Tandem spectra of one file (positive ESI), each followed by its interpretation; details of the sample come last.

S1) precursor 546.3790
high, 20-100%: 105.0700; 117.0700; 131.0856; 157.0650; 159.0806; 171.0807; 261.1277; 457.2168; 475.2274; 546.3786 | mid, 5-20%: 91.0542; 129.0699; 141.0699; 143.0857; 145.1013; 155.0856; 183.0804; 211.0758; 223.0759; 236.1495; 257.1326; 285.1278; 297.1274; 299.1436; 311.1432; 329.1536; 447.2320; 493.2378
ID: Ion formula probably C32H52NO6+. Eluted at 600 s.
Fragment ions: 546.3786: precursor; 299.1436: C22H19O+; 297.1274: C22H17O+; 285.1278: C21H17O+; 261.1277: C19H17O+; 257.1326: C20H17+; 236.1495: C10H22NO5+; 223.0759: C15H11O2+; 211.0758: C14H11O2+; 183.0804: C13H11O+; 171.0807: C12H11O+; 159.0806: C11H11O+; 157.0650: C11H9O+; 155.0856: C12H11+; 145.1013: C11H13+; 143.0857: C11H11+; 141.0699: C11H9+; 131.0856: C10H11+; 129.0699: C10H9+; 117.0700: C9H9+; 105.0700: C8H9+; 91.0542: C7H7+

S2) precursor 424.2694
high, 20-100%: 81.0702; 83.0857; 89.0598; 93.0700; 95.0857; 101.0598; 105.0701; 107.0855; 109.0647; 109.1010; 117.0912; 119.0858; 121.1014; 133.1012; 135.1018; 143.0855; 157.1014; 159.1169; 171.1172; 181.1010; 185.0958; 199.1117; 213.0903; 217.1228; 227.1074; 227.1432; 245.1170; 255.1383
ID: Likely formula C23H34O6 ([M+NH4]+, ion C23H38NO6+). Eluted at 606 s.
Fragment ions: 227.1432: C16H19O+; 227.1074: C15H15O2+; 217.1228: C14H17O2+; 213.0903: C14H13O2+; 199.1117: C14H15O+; 185.0958: C13H13O+; 181.1010: C14H13+; 171.1172: C13H15+; 159.1169: C12H15+; 157.1014: C12H13+; 143.0855: C11H11+; 135.1018: C6H15O3+; 133.1012: C10H13+; 121.1014: C9H13+; 119.0858: C9H11+; 117.0912: C6H13O2+; 109.1010: C8H13+; 109.0647: C7H9O+; 107.0855: C8H11+; 105.0701: C8H9+; 101.0598: C5H9O2+; 95.0857: C7H11+; 93.0700: C7H9+; 83.0857: C6H11+; 81.0702: C6H9+

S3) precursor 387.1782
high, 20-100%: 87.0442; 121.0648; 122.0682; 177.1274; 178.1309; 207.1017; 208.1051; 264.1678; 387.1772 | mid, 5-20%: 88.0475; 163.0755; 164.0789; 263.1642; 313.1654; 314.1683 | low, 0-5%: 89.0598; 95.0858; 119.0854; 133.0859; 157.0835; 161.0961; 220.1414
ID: Ion formula probably C20H28NaO6+. Another ion of the same compound would help confirm this. Eluted at 536 s.

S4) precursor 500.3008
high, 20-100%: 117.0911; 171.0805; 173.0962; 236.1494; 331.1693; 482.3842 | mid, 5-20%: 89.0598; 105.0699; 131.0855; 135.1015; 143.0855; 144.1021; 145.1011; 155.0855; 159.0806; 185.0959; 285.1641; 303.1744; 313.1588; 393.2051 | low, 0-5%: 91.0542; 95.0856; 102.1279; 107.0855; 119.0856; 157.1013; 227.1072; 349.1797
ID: Ion formula probably C29H42NO6+. Eluted at 630 s.
Fragment ions: 236.1494: C10H22NO5+; 227.1072: C15H15O2+; 185.0959: C13H13O+; 173.0962: C12H13O+; 171.0805: C12H11O+; 159.0806: C11H11O+; 155.0855: C12H11+; 145.1011: C11H13+; 144.1021: C7H14NO2+; 143.0855: C11H11+; 135.1015: C6H15O3+; 131.0855: C10H11+; 117.0911: C6H13O2+; 105.0699: C8H9+; 95.0856: C7H11+; 91.0542: C7H7+

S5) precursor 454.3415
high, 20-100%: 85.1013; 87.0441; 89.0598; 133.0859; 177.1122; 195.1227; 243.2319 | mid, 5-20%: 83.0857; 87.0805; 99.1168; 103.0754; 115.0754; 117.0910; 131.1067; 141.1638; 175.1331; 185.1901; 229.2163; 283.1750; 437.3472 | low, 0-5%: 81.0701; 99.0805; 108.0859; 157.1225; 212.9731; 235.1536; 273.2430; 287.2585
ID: Low-mass fragments fit 141.1638 C10H21+, 133.0859 C6H13O3+, 131.1067 C7H15O2+, 117.0910 C6H13O2+, 115.0754 C6H11O2+, 103.0754 C5H11O2+, 99.1168 C7H15+, 89.0598 C4H9O2+, 87.0805 C5H11O+, 87.0441 C4H7O2+, 85.1013 C6H13+, 83.0857 C6H11+. Formula: undetermined. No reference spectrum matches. Eluted at 640 s.

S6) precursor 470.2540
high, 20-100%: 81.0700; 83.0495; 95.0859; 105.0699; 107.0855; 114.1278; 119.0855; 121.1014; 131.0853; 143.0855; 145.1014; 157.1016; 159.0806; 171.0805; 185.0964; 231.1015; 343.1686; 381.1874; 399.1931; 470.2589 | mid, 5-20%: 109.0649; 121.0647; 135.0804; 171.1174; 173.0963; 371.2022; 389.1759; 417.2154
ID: Formula candidates: C27H36NO6+ (91% of fragment height). Assuming C27H36NO6+: fragment formulas: 389.1759 C25H25O4+, 343.1686 C24H23O2+, 231.1015 C14H15O3+, 185.0964 C13H13O+, 173.0963 C12H13O+, 171.1174 C13H15+, 171.0805 C12H11O+, 159.0806 C11H11O+, 157.1016 C12H13+, 145.1014 C11H13+, 143.0855 C11H11+, 135.0804 C9H11O+, 131.0853 C10H11+, 121.1014 C9H13+, 121.0647 C8H9O+, 119.0855 C9H11+, 114.1278 C7H16N+, 109.0649 C7H9O+, 107.0855 C8H11+, 105.0699 C8H9+, 95.0859 C7H11+, 83.0495 C5H7O+, 81.0700 C6H9+. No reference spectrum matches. Eluted at 547 s.

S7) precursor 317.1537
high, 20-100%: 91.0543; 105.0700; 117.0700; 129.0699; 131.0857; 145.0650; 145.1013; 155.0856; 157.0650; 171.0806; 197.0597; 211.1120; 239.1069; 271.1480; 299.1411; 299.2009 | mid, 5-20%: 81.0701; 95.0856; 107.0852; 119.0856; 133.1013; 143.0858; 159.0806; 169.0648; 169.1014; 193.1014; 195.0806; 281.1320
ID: Mass differences fit 2 H2O to 281.1320, CH2O2 to 271.1480, C6H6 to 239.1069. Low-mass fragments fit 169.1014 C13H13+, 155.0856 C12H11+, 145.1013 C11H13+, 143.0858 C11H11+, 133.1013 C10H13+, 131.0857 C10H11+, 129.0699 C10H9+, 119.0856 C9H11+, 117.0700 C9H9+, 107.0852 C8H11+, 105.0700 C8H9+, 95.0856 C7H11+, 91.0543 C7H7+, 81.0701 C6H9+. Formula: undetermined. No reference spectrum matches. Eluted at 585 s.

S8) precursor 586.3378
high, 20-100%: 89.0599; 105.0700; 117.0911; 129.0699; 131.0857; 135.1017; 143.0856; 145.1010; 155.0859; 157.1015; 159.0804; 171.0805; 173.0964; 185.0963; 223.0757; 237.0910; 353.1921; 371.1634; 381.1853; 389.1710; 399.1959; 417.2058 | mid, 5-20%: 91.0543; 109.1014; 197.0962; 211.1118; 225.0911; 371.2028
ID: Low-mass fragments fit 157.1015 C12H13+, 155.0859 C12H11+, 145.1010 C11H13+, 143.0856 C11H11+, 135.1017 C6H15O3+, 131.0857 C10H11+, 129.0699 C10H9+, 117.0911 C6H13O2+, 109.1014 C8H13+, 105.0700 C8H9+, 91.0543 C7H7+, 89.0599 C4H9O2+. Formula: undetermined. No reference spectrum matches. Eluted at 602 s.

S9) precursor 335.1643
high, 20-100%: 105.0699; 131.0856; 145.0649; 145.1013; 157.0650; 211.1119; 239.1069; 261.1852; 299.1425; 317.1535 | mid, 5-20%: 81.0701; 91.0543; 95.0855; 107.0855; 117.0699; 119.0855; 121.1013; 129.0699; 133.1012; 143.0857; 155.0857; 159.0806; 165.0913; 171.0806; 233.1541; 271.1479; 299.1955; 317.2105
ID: Likely formula C22H22O3 ([M+H]+, ion C22H23O3+). Eluted at 586 s.
Fragment ions: 317.1535: C22H21O2+ (H2O lost); 299.1425: C22H19O+ (2 H2O lost); 271.1479: C21H19+ (CH2O2 + H2O lost); 239.1069: C16H15O2+ (C6H8O lost); 211.1119: C15H15O+; 171.0806: C12H11O+; 165.0913: C10H13O2+; 159.0806: C11H11O+; 157.0650: C11H9O+; 155.0857: C12H11+; 145.1013: C11H13+; 145.0649: C10H9O+; 143.0857: C11H11+; 133.1012: C10H13+; 131.0856: C10H11+; 129.0699: C10H9+; 121.1013: C9H13+; 119.0855: C9H11+; 117.0699: C9H9+; 107.0855: C8H11+; 105.0699: C8H9+; 95.0855: C7H11+; 91.0543: C7H7+; 81.0701: C6H9+

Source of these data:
Source given for the study: environmental samples
Acquired on: Q Exactive
Preparation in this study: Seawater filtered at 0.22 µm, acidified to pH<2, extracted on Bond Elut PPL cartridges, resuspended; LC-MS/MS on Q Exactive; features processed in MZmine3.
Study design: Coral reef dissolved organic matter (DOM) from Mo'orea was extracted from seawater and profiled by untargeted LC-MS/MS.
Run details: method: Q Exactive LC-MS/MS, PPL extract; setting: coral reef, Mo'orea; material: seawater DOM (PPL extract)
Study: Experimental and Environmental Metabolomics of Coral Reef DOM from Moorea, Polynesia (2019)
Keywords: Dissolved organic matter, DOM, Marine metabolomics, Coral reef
